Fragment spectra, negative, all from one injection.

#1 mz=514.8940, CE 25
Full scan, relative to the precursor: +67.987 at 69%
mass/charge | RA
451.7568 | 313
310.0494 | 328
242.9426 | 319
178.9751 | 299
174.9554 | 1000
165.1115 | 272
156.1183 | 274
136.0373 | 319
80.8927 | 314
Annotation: Reads as inorganic or metal-containing ion. This scan alone may not settle the call. tR 2.6 min.

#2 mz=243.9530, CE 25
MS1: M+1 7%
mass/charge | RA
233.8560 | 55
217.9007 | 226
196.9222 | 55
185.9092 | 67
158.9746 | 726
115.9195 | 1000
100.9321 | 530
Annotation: Reads as inorganic or metal-containing ion. tR 2.6 min.

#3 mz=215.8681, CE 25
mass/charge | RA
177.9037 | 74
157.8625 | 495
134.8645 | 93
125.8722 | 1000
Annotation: Reads as inorganic or metal-containing ion. This scan alone may not settle the call. tR 2.6 min.

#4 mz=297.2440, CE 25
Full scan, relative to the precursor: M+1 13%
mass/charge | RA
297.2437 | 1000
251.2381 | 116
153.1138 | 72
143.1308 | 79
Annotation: Best ion formula, uncertain: C18H33O3-. tR 2.6 min.

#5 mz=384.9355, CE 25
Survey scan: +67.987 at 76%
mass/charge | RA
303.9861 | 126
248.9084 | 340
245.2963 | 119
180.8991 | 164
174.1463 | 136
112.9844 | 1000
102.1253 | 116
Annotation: Reads as inorganic or metal-containing ion. tR 2.6 min.

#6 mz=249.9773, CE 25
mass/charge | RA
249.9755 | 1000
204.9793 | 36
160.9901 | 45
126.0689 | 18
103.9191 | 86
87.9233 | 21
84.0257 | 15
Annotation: Reads as inorganic or metal-containing ion. This scan alone may not settle the call. tR 2.6 min.

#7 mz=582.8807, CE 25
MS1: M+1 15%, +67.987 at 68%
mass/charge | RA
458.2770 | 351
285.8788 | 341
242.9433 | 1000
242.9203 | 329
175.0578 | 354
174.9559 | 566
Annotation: Reads as inorganic or metal-containing ion. tR 2.6 min.

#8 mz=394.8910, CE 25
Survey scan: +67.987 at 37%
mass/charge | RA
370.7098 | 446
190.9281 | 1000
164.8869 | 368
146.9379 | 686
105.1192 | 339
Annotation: Reads as inorganic or metal-containing ion. tR 2.6 min.

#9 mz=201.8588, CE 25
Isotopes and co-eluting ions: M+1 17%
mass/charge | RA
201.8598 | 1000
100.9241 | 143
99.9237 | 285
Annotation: Reads as inorganic or metal-containing ion. This scan alone may not settle the call. tR 2.6 min.

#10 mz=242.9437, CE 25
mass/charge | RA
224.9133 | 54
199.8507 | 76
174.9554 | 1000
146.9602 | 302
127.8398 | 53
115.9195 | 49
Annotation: Reads as inorganic or metal-containing ion. The spectrum may be mixed. tR 2.6 min.

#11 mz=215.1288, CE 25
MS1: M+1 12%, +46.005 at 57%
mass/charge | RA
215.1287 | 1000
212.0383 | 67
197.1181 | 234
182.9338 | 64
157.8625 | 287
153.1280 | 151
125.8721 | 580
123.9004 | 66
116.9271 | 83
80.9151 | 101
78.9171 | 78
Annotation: Ion C11H19O4-, likely [M-H]- of C11H20O4; structure open. tR 2.6 min.

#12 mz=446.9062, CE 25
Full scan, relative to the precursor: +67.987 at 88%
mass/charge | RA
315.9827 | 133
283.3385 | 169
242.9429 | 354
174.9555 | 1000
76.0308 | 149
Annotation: Reads as inorganic or metal-containing ion. tR 2.7 min.

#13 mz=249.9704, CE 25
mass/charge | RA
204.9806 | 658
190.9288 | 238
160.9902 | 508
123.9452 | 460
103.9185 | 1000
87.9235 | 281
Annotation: Reads as inorganic or metal-containing ion. The spectrum may be mixed. tR 2.7 min.

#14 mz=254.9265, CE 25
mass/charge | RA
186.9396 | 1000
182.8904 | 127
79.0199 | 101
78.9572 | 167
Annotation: Reads as inorganic or metal-containing ion. The spectrum may be mixed. tR 2.7 min.

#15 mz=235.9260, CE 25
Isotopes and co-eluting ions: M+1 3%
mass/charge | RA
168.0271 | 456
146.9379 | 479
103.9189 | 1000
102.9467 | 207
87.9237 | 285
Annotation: Reads as inorganic or metal-containing ion. tR 2.7 min.

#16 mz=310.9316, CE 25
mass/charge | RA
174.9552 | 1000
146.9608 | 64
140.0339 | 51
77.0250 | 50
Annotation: Reads as inorganic or metal-containing ion. The spectrum may be mixed. tR 2.7 min.

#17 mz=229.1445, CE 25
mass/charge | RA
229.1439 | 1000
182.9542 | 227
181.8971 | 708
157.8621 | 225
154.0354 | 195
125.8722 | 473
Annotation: Best ion formula, uncertain: C12H21O4-. This scan alone may not settle the call. Much of the strong signal is not assigned to this ion. The spectrum may be mixed. tR 2.7 min.

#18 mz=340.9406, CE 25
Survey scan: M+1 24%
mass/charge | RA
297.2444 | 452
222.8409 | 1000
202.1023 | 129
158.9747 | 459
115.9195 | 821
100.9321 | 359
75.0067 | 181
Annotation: Reads as inorganic or metal-containing ion. tR 2.7 min.

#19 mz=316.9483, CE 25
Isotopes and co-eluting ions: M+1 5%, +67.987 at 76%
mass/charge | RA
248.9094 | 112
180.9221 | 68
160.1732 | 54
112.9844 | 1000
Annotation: Reads as inorganic or metal-containing ion. tR 2.7 min.

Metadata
Sample origin: Homo sapiens
MS platform: Thermo Q Exactive Orbitrap
Sample metadata: blank injection
Extract: methanol-chloroform lipid extraction
Strain: RCC4
Method: negative ion mode
Medium: DMEM with 10% fetal bovine serum
Material: renal cancer cells
Genotype: control shRNA (shNC)
Project: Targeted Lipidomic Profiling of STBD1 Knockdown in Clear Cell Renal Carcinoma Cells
